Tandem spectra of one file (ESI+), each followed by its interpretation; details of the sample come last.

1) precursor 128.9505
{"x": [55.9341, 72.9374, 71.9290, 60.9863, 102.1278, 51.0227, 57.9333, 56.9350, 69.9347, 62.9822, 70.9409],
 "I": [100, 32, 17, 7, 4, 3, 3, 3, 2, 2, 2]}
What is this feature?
Likely inorganic or metal-containing ion. RT = 2.0 min

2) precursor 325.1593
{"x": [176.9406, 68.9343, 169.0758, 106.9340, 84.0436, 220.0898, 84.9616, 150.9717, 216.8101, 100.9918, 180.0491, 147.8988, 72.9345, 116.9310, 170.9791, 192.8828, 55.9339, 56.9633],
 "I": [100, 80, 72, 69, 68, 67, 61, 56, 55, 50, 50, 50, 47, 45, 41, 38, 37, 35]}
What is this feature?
Small ions: 84.0436 C4H6NO+. RT = 3.8 min

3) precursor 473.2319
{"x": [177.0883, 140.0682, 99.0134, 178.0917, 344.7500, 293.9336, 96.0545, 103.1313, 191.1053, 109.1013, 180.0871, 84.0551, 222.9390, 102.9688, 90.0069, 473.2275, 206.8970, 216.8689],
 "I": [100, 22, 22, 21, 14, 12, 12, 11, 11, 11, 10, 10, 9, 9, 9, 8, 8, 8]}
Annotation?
Small ions: 109.1013 C8H13+, 84.0551 C3H6N3+. RT = 4.8 min

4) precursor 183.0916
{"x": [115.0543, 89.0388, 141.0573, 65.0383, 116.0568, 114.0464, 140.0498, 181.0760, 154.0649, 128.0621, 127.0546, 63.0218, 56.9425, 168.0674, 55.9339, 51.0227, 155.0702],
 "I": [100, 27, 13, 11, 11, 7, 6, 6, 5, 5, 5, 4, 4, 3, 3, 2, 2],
 "assignment": ["C9H7+ (loss of C3H4N2)", "C7H5+ (loss of C5H6N2)", "C10H7N+•", "C5H5+", "", "", "C10H6N+ (loss of C2H5N)", "", "C11H8N+ (loss of CH3N)", "", "C10H7+ (loss of C2H4N2)", "", "", "", "", "", ""]}
What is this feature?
[M+H]+ of C12H10N2, probably Harman, Cc1nccc2c1[nH]c1ccccc12. Class: Harmala alkaloids. RT = 4.8 min.
Ranked candidates for C12H10N2 [M+H]+: 80% Harman, Cc1nccc2c1[nH]c1ccccc12; 20% none of these

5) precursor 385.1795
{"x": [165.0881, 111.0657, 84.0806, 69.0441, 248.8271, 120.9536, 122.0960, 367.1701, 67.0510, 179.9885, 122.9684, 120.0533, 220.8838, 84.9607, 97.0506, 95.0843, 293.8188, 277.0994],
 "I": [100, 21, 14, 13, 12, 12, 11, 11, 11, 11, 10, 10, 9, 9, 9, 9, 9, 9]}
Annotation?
Small ions: 122.0960 C8H12N+, 111.0657 C4H7N4+, 97.0506 C3H5N4+, 84.0806 C5H10N+, 69.0441 C3H5N2+. RT = 2.9 min

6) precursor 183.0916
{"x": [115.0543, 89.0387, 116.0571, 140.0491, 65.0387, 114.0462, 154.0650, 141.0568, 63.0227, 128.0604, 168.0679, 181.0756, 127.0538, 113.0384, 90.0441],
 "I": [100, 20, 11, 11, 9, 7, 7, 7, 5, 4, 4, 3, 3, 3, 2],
 "assignment": ["C9H7+ (loss of C3H4N2)", "C7H5+ (loss of C5H6N2)", "", "C10H6N+ (loss of C2H5N)", "C5H5+", "", "C11H8N+ (loss of CH3N)", "", "C5H3+", "", "", "", "", "", ""]}
What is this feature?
[M+H]+ of C12H10N2, probably Harman, Cc1nccc2c1[nH]c1ccccc12. Class: Harmala alkaloids. RT = 3.4 min.
Ranked candidates for C12H10N2 [M+H]+: 81% Harman, Cc1nccc2c1[nH]c1ccccc12; 19% none of these

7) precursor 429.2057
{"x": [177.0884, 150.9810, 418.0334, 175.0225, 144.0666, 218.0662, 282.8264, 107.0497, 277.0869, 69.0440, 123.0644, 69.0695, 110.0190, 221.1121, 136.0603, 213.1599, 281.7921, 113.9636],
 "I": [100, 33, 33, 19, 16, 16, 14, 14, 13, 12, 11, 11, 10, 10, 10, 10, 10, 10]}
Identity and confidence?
Small ions: 69.0695 C5H9+, 69.0440 C3H5N2+. RT = 4.1 min

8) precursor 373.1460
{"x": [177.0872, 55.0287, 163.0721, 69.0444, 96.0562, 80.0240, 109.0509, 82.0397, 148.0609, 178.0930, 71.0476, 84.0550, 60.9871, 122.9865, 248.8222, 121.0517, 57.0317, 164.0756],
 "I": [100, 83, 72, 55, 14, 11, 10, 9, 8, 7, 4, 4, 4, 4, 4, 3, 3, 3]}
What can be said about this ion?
Small ions: 82.0397 C3H4N3+, 80.0240 C3H2N3+, 69.0444 C3H5N2+, 55.0287 C2H3N2+. Candidate ion formulas, none certain: C13H21N6O7+, score 0.10. RT = 4.0 min

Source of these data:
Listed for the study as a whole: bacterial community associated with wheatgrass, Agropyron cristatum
Instrument: Agilent iFunnel 6550 Q-ToF LC/MS System
Study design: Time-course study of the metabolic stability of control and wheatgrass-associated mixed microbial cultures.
Preparation in this study: Agilent Eclipse C18 column (1.8 um, 2.1x50 mm), water/acetonitrile gradient with 0.1% formic acid, 2-98% in 18 min, 0.4 mL/min; Agilent 6550 Q-ToF, positive mode MS/MS.
Run details: material: mixed microbial culture
Study: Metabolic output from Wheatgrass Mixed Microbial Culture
